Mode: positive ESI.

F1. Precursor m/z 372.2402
372.243  1.000 precursor;
356.211  0.123 C24H26N3+ loss of CH4;
357.216  0.052
Which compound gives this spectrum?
Composition C25H30N3+; not identified further. Estimated probability 1.00. RT 638 s.

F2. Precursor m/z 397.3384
397.341  1.000 precursor;
84.081  0.822 C5H10N+;
130.086  0.335 C6H12NO2+;
129.102  0.285 C6H13N2O+;
147.113  0.129 C6H15N2O2+;
85.085  0.054;
95.086  0.044 C7H11+
Best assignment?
Probably FA 17:1 amide of lysine, C23H44N2O3, as [M+H]+. Estimated probability 0.78. RT 670 s.

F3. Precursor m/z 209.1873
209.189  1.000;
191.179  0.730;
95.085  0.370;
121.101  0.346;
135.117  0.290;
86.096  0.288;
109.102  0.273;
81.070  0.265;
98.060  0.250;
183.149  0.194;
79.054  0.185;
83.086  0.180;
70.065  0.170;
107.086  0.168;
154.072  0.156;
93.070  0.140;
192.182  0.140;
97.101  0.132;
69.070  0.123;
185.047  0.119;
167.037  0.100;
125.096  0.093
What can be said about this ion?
Mass differences fit H2O to 191.179. By mass alone: 135.117 C10H15+. No confident formula. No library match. RT 704 s.

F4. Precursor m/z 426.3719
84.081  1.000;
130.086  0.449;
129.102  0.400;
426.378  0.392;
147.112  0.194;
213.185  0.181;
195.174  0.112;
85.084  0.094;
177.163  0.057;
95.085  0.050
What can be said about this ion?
C25H49N2O3+; most likely C25H48N2O3 as [M+H]+. No structure assigned. Likely class: Carboxylic acids and derivatives. What was isolated is the M+1 isotope of that ion. Estimated probability 0.83. RT 742 s.

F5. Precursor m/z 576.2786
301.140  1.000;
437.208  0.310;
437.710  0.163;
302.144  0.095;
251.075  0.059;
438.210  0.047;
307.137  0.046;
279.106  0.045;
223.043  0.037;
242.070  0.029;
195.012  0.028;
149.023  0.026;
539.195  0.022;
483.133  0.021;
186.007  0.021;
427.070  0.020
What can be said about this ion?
Formula candidates: C27H48NO8P2+ 0.08. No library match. RT 753 s.

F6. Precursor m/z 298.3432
298.346  1.000 precursor;
158.190  0.131 C10H24N+;
186.221  0.107 C12H28N+;
160.991  0.029;
195.012  0.024;
235.063  0.023;
131.038  0.023;
187.224  0.019;
113.027  0.016;
217.052  0.016;
253.075  0.015;
271.085  0.013;
184.206  0.013 C12H26N+;
159.193  0.012;
149.048  0.011;
214.038  0.010;
223.043  0.010;
261.043  0.010;
156.174  0.010 C10H22N+;
111.011  0.010;
144.995  0.010;
179.000  0.008
Best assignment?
Ion formula probably C20H44N+. The call may need more than this one scan. Estimated probability 0.53. RT 754 s.

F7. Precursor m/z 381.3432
131.118  1.000 C6H15N2O+;
381.348  0.727 precursor;
86.097  0.588 C5H12N+;
114.091  0.494 C6H12NO+;
353.350  0.115 C22H45N2O+ loss of CO;
132.122  0.068;
103.123  0.067 C5H15N2+;
69.071  0.066 C5H9+;
145.133  0.059 C7H17N2O+;
95.085  0.054 C7H11+;
115.094  0.044
Which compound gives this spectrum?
C23H45N2O2+; most likely C23H44N2O2 as [M+H]+. No structure assigned. Estimated probability 0.72. RT 822 s.

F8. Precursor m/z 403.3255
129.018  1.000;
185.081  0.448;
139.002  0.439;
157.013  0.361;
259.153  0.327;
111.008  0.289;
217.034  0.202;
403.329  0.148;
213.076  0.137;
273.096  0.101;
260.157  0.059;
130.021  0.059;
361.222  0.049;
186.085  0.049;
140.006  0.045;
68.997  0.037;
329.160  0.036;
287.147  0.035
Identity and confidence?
Ion formula probably C23H44N2NaO2+. Another ion of the same compound would help confirm this. Estimated probability 0.70. RT 824 s.

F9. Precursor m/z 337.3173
337.320  1.000 precursor;
99.091  0.756 C5H11N2+;
82.065  0.098 C5H8N+;
74.060  0.082 C3H8NO+;
100.095  0.055
What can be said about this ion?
Ion formula probably C21H41N2O+. Estimated probability 0.68. RT 909 s.

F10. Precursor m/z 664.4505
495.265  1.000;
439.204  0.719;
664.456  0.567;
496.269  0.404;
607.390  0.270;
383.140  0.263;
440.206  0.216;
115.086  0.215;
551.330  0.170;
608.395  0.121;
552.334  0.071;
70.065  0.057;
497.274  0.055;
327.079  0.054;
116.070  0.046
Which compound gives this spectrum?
Likely Tris(2,4-di-tert-butylphenyl)phosphate, CC(C)(C)c1ccc(OP(=O)(Oc2ccc(C(C)(C)C)cc2C(C)(C)C)Oc2ccc(C(C)(C)C)cc2C(C)(C)C)c(C(C)(C)C)c1 (C42H63O4P, [M+H]+). Likely class: Organic phosphoric acids and derivatives. What was isolated is the M+1 isotope of that ion. Estimated probability 0.77. RT 1345 s.

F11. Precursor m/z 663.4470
495.267  1.000 C30H40O4P+;
439.204  0.681 C26H32O4P+;
663.455  0.674 precursor;
496.270  0.336;
383.141  0.218 C22H24O4P+;
440.207  0.196;
607.392  0.166 C38H56O4P+ loss of C4H8;
551.329  0.126 C34H48O4P+;
608.395  0.062;
384.145  0.050;
497.275  0.047;
327.078  0.044 C18H16O4P+;
552.332  0.039;
363.172  0.035;
307.110  0.034;
441.208  0.025
What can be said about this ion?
Likely Tris(2,4-di-tert-butylphenyl)phosphate, CC(C)(C)c1ccc(OP(=O)(Oc2ccc(C(C)(C)C)cc2C(C)(C)C)Oc2ccc(C(C)(C)C)cc2C(C)(C)C)c(C(C)(C)C)c1 (C42H63O4P, [M+H]+). Likely class: Organic phosphoric acids and derivatives. Estimated probability 0.84. RT 1347 s.
Chance of each structure for C42H63O4P [M+H]+: Tris(2,4-di-tert-butylphenyl)phosphate, CC(C)(C)c1ccc(OP(=O)(Oc2ccc(C(C)(C)C)cc2C(C)(C)C)Oc2ccc(C(C)(C)C)cc2C(C)(C)C)c(C(C)(C)C)c1 0.84; not listed 0.16

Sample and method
Organism: Burkholderia
Mass spectrometer: impact
Time: 48 h
Medium: LB
Extract: ethyl acetate
Project: Burkholderia trimethoprim LB
